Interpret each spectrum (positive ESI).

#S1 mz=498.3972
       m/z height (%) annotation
   67.0544         10    C5H7+
   69.0701         11    C5H9+
   81.0700         13    C6H9+
   93.0701         10    C7H9+
   95.0495         10   C6H7O+
   95.0857         17   C7H11+
  111.0806          9  C7H11O+
  121.1018          9   C9H13+
  149.0965        100 C10H13O+
  201.1645         13  C15H21+
  233.1904         33 C16H25O+
  313.2748         12
  435.3254         14
  453.3396         37 C23H49O8+ (loss of C2H7N)
Annotation: Tentative composition C25H56NO8+. This scan alone may not settle the call. Confidence 0.61. tR 8.1 min.
Possible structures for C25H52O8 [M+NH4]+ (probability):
  0.20 CCCCCCCCCCOCC(C)OCCOCCOCCOCCOCCOCCO
  0.07 CCCCCCCCCCCOCCOCCOCCOCCOCCOCCOCCO
  0.73 something else

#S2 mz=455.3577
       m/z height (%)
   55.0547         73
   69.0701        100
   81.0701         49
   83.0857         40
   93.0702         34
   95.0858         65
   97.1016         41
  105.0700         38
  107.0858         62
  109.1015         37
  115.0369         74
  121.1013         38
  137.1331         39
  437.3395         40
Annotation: Low-mass fragments fit 137.1331 C10H17+, 121.1013 C9H13+, 109.1015 C8H13+, 107.0858 C8H11+, 105.0700 C8H9+, 97.1016 C7H13+, 95.0858 C7H11+, 93.0702 C7H9+, 83.0857 C6H11+, 81.0701 C6H9+, 69.0701 C5H9+, 55.0547 C4H7+. tR 8.4 min.

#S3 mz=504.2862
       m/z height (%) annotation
   69.0701         15    C5H9+
   79.0544         13    C6H7+
   81.0699         41    C6H9+
   93.0702         16    C7H9+
   95.0856         47   C7H11+
  107.0857         21   C8H11+
  109.1014         29   C8H13+
  119.0857         14   C9H11+
  121.1020         11   C9H13+
  123.1169         12   C9H15+
  135.1170         12  C10H15+
  151.0763         13 C9H11O2+
  197.0813        100
  504.2852         25 C23H48KNO6P+ precursor
Annotation: The ion is C23H48KNO6P+. Likely class: Glycerophospholipids. Another ion of the same compound would help confirm this. Confidence 0.94. tR 8.5 min.

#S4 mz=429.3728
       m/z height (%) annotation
  137.0965          8  C9H13O+
  165.0911        100 C10H13O2+
  166.0956         11
  205.1230          9 C13H17O2+
  321.8484         11
  404.3672          8
Annotation: Ion C29H49O2+, likely [M+H]+ of C29H48O2; structure open. Likely class: Prenol lipids. Confidence 0.84. tR 9.4 min.
Possible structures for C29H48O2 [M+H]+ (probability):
  0.19 Cc1c(C)c2c(c(C)c1O)CCC(C)(C=CCC(C)CCCC(C)CCCC(C)C)O2
  0.05 Cc1c(C)c2c(c(C)c1O)CCC(C)(CCCC(C)CCCC(C)CCC1CC1C)O2
  0.04 C=C(C)C(CCC(C)CCCC(C)C)CCC1(C)CCc2c(C)c(O)c(C)c(C)c2O1
  0.03 CCCCCCCCCCCCCC=CCC1(C)CCc2c(C)c(O)c(C)c(C)c2O1
  0.69 something else

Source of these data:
Sample origin: Mus musculus
Mass spectrometer: Q Exactive
Data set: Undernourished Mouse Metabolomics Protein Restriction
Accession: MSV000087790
